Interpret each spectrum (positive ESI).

{"spectrum": 1, "prec_mz": 286.1656, "precursor_charge": "1+", "peaks": [[97.065, 38, "C6H9O+"], [101.060, 21, "C5H9O2+"], [103.039, 17, "C4H7O3+"], [111.044, 16, "C6H7O2+"], [113.060, 100, "C6H9O2+"], [123.081, 35], [125.060, 20, "C7H9O2+"], [169.123, 25, "C10H17O2+"], [195.102, 17, "C11H15O3+"], [235.133, 21]]}
Result: Ion formula probably C14H24NO5+. Elutes at 160 s.

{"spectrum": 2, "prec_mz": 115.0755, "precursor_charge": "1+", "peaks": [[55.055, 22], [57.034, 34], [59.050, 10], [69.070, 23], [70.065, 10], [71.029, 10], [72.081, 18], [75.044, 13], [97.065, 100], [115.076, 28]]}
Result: Precursor loses H2O to 97.065, CH2O2 to 69.070, C2H4O2 to 55.055. By mass alone: 97.065 C6H9O+, 75.044 C3H7O2+, 70.065 C4H8N+, 69.070 C5H9+, 59.050 C3H7O+, 57.034 C3H5O+, 55.055 C4H7+. Elutes at 186 s.

{"spectrum": 3, "prec_mz": 408.2595, "precursor_charge": "1+", "peaks": [[59.050, 25, "C3H7O+"], [97.065, 77, "C6H9O+"], [97.076, 100], [99.044, 53, "C5H7O2+"], [101.060, 30, "C5H9O2+"], [111.080, 29, "C7H11O+"], [113.060, 34, "C6H9O2+"], [115.076, 25, "C6H11O2+"], [123.081, 25], [313.181, 22]]}
Result: C19H38NO8+; most likely C19H34O8 as [M+NH4]+. No structure assigned. Elutes at 241 s.

{"spectrum": 4, "prec_mz": 305.1385, "precursor_charge": "1+", "peaks": [[97.065, 4, "C6H9O+"], [101.060, 3, "C5H9O2+"], [111.080, 3, "C7H11O+"], [113.060, 4, "C6H9O2+"], [127.076, 3, "C7H11O2+"], [139.076, 6, "C8H11O2+"], [169.086, 3, "C9H13O3+"], [256.263, 4], [263.091, 12, "C14H15O5+"], [305.139, 100, "C17H21O5+ precursor"]]}
Result: Ion formula probably C17H21O5+. Elutes at 291 s.

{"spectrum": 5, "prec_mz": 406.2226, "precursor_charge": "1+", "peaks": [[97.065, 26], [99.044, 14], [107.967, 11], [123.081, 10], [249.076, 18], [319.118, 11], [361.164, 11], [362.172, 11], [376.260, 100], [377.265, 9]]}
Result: Precursor loses C2H7N to 361.164. By mass alone: 99.044 C5H7O2+, 97.065 C6H9O+. Elutes at 291 s.

{"spectrum": 6, "prec_mz": 298.2168, "precursor_charge": "1+", "peaks": [[99.091, 1], [159.068, 3, "C10H9NO+•"], [160.075, 1, "C10H10NO+"], [172.076, 5, "C11H10NO+"], [282.278, 1], [298.217, 100, "C20H28NO+ precursor"]]}
Result: C20H28NO+; most likely C20H27NO as [M+H]+. No structure assigned. Likely class: Quinolines and derivatives. Elutes at 323 s.
Possible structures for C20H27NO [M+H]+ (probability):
- 2-[(Z)-undec-4-enyl]-1H-quinolin-4-one, CCCCCCC=CCCCc1cc(=O)c2ccccc2[nH]1 0.30
- 2-undec-3-enyl-1H-quinolin-4-one, CCCCCCCC=CCCc1cc(=O)c2ccccc2[nH]1 0.08
- other 0.62

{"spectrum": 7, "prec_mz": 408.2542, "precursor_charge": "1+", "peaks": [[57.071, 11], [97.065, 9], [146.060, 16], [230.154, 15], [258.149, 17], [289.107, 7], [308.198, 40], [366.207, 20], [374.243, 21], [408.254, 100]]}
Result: Precursor loses C3H6 to 366.207. By mass alone: 97.065 C6H9O+, 57.071 C4H9+. Elutes at 326 s.

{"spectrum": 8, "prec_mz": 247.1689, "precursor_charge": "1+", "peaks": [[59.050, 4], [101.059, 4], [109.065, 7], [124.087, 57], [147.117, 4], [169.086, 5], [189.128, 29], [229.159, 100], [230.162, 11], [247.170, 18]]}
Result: The ion at 124.087 would be the monomer if this is a proton-bound dimer. Precursor loses H2O to 229.159. By mass alone: 124.087 C6H10N3+, 109.065 C7H9O+. Elutes at 330 s.

{"spectrum": 9, "prec_mz": 439.2482, "precursor_charge": "1+", "peaks": [[71.049, 3], [89.060, 5], [133.086, 3], [367.192, 5, "C23H27O4+"], [368.198, 100, "C23H28O4+•"], [369.203, 61], [369.251, 2], [370.208, 12], [396.230, 2], [439.248, 4, "C27H35O5+ precursor"]]}
Result: Ion formula probably C27H35O5+. This scan alone may not settle the call. Elutes at 339 s.

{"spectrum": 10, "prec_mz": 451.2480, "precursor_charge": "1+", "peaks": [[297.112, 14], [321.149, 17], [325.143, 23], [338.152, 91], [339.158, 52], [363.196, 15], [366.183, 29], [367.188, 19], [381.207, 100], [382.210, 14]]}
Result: No confident match or formula. Elutes at 344 s.

{"spectrum": 11, "prec_mz": 347.1856, "precursor_charge": "1+", "peaks": [[123.081, 12], [169.086, 14, "C9H13O3+"], [187.112, 12, "C13H15O+"], [227.070, 12], [231.102, 100, "C14H15O3+"], [241.122, 9, "C16H17O2+"], [243.138, 61, "C16H19O2+"], [245.081, 27, "C14H13O4+"], [259.133, 22, "C16H19O3+"], [287.128, 34, "C17H19O4+"]]}
Result: C20H27O5+; most likely C20H26O5 as [M+H]+. No structure assigned. Elutes at 349 s.

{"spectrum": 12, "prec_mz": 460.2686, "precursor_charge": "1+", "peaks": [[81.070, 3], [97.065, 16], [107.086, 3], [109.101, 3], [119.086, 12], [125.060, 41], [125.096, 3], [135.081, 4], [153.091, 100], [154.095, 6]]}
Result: By mass alone: 125.060 C7H9O2+, 119.086 C9H11+, 97.065 C6H9O+. Candidate ion formulas, none certain: C26H38NO6+ (93% of fragment height). Elutes at 352 s.

{"spectrum": 13, "prec_mz": 455.2429, "precursor_charge": "1+", "peaks": [[177.091, 82, "C11H13O2+"], [178.095, 17], [191.107, 5, "C12H15O2+"], [193.087, 32, "C11H13O3+"], [194.090, 5], [219.138, 100, "C14H19O2+"], [220.142, 23], [247.133, 13, "C15H19O3+"], [248.136, 4], [289.143, 1]]}
Result: Ion formula probably C27H35O6+. Elutes at 405 s.

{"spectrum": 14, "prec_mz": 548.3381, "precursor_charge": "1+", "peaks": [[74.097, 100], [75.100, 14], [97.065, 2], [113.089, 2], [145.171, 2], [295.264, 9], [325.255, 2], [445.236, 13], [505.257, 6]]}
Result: Candidate ion formulas, none certain: C34H46NO5+ (63% of fragment height). Under C34H46NO5+: peaks explained: 445.236 C29H33O4+, 295.264 C19H35O2+, 74.097 C4H12N+. Elutes at 436 s.

{"spectrum": 15, "prec_mz": 140.1186, "precursor_charge": "1+", "peaks": [[57.045, 11, "C2H5N2+"], [58.029, 64], [95.060, 17, "C5H7N2+"], [97.076, 13, "C5H9N2+"], [98.071, 100, "C4H8N3+"], [99.056, 31], [116.972, 11], [122.072, 35], [123.092, 16], [140.119, 28, "C7H14N3+ precursor"]]}
Result: Ion formula C7H14N3+; adduct and structure open. This scan alone may not settle the call. Elutes at 655 s.

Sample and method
Sample origin: Homo sapiens
Acquired on: Q Exactive
Study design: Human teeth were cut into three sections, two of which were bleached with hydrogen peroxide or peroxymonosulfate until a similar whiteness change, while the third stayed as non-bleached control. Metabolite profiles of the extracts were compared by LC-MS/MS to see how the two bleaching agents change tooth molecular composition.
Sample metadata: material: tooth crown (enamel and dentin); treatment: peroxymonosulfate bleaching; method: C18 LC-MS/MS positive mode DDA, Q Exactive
Project: phase 3 300 human teeth samples
Repository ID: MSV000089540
